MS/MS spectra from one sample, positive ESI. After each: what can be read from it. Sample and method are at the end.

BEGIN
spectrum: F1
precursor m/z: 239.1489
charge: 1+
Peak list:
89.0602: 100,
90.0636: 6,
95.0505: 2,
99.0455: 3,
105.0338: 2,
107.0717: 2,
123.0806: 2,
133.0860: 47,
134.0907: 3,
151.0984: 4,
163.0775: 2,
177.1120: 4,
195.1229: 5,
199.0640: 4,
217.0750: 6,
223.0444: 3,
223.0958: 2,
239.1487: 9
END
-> Assigned ions: 195.1229 C8H19O5+, 133.0860 C6H13O3+, 89.0602 C4H9O2+. Likely pentaethylene glycol, OCCOCCOCCOCCOCCO (C10H22O6, [M+H]+). Class: Organooxygen compounds. RT 59 s.
Chance of each structure for C10H22O6 [M+H]+: pentaethylene glycol, OCCOCCOCCOCCOCCO 87%; none of these 13%

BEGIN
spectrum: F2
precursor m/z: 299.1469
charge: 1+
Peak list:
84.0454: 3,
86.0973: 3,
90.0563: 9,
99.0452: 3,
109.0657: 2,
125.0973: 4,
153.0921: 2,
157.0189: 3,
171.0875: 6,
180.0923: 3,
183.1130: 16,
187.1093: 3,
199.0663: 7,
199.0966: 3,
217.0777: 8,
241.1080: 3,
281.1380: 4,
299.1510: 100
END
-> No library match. Formula: undetermined. Mass differences fit H2O to 281.1380. By mass alone: 171.0875 C6H11N4O2+. RT 58 s.

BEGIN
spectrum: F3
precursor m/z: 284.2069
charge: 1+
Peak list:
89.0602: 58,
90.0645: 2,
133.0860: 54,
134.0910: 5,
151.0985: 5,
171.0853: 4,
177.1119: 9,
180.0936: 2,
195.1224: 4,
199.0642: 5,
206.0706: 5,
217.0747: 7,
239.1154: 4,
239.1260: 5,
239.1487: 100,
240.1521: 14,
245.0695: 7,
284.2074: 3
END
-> Likely formula C12H26O6 ([M+NH4]+, ion C12H30NO6+). This scan alone may not settle the call. RT 58 s.

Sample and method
Listed for the study as a whole: Homo sapiens, environmental samples
MS platform: Orbitrap (Q-Exactive)
Preparation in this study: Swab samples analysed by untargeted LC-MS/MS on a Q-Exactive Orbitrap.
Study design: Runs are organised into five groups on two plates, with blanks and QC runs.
Run details: material: swab
